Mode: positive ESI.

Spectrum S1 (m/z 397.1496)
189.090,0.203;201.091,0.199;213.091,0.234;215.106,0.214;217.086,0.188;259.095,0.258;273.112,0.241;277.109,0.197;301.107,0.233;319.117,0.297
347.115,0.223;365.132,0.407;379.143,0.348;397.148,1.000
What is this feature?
Likely formula C19H24O9 ([M+H]+, ion C19H25O9+). Retention time: 5.0 min.
Peak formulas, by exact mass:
  397.148: C19H25O9+ (precursor)
  277.109: C15H17O5+
  273.112: C16H17O4+
  217.086: C13H13O3+
  213.091: C14H13O2+
  201.091: C13H13O2+

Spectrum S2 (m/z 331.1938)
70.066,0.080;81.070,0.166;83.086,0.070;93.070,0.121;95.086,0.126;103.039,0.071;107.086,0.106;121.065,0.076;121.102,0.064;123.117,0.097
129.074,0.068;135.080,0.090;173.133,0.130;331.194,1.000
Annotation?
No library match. No formula scored well. Low-mass fragments fit 173.133 C13H17+, 123.117 C9H15+, 121.102 C9H13+, 121.065 C8H9O+, 107.086 C8H11+, 103.039 C4H7O3+, 95.086 C7H11+, 93.070 C7H9+, 83.086 C6H11+, 81.070 C6H9+, 70.066 C4H8N+. Commonly read as 70.066 (proline immonium), though other structures fit. Retention time: 5.0 min.

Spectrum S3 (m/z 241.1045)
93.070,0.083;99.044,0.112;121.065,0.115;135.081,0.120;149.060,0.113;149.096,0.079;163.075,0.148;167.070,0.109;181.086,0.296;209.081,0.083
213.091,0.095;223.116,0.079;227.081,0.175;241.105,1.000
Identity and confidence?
Ion formula probably C10H18NaO5+. Another ion of the same compound would help confirm this. Retention time: 4.9 min.
Peak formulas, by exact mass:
  241.105: C10H18NaO5+ (precursor)
  181.086: C10H13O3+
  167.070: C9H11O3+
  163.075: C10H11O2+
  149.096: C10H13O+
  149.060: C9H9O2+
  135.081: C9H11O+
  121.065: C8H9O+
  99.044: C5H7O2+
  93.070: C7H9+

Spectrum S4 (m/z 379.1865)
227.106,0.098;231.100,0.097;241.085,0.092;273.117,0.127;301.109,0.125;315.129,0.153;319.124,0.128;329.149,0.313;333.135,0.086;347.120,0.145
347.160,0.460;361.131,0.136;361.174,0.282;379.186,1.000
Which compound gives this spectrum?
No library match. No formula scored well. Retention time: 4.9 min.

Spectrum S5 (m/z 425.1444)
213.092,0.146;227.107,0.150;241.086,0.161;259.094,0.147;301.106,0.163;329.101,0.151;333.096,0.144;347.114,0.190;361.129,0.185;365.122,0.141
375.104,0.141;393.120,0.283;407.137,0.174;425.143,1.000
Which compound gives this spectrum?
Likely formula C20H24O10 ([M+H]+, ion C20H25O10+). Retention time: 5.0 min.
Peak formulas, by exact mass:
  425.143: C20H25O10+ (precursor)
  393.120: C19H21O9+
  361.129: C19H21O7+
  347.114: C18H19O7+
  241.086: C15H13O3+
  227.107: C15H15O2+
  213.092: C14H13O2+

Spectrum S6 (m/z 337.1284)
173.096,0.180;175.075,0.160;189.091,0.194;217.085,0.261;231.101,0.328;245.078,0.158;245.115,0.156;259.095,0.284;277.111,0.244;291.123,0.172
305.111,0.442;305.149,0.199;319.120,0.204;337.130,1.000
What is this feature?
Likely formula C17H20O7 ([M+H]+, ion C17H21O7+). A better scan would help confirm this. Retention time: 5.0 min.
Peak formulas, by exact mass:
  337.130: C17H21O7+ (precursor)
  291.123: C16H19O5+
  189.091: C12H13O2+
  175.075: C11H11O2+
  173.096: C12H13O+

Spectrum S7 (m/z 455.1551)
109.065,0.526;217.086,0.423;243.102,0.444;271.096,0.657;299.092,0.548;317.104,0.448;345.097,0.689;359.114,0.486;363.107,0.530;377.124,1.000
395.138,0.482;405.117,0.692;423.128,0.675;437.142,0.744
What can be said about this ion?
Likely formula C21H26O11 ([M+H]+, ion C21H27O11+). Retention time: 5.0 min.
Peak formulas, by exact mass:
  377.124: C19H21O8+
  363.107: C18H19O8+
  359.114: C19H19O7+
  345.097: C18H17O7+
  271.096: C16H15O4+
  243.102: C15H15O3+
  217.086: C13H13O3+
  109.065: C7H9O+

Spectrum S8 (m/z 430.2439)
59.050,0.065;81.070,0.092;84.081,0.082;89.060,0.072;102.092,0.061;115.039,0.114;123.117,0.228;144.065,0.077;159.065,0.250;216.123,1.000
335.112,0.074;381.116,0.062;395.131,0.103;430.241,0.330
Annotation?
Ion formula probably C21H36NO8+. Retention time: 5.0 min.
Peak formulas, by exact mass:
  430.241: C21H36NO8+ (precursor)
  216.123: C10H18NO4+
  159.065: C7H11O4+
  144.065: C6H10NO3+
  123.117: C9H15+
  115.039: C5H7O3+
  102.092: C5H12NO+
  89.060: C4H9O2+
  84.081: C5H10N+
  81.070: C6H9+
  59.050: C3H7O+

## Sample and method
Source given for the study: environmental samples
Preparation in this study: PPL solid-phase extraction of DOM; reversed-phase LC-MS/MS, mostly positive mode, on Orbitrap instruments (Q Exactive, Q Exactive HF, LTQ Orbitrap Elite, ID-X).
Extract: PPL solid-phase extraction
Material: algae extract 45% in marine DOM
Method: laboratory 7
Title: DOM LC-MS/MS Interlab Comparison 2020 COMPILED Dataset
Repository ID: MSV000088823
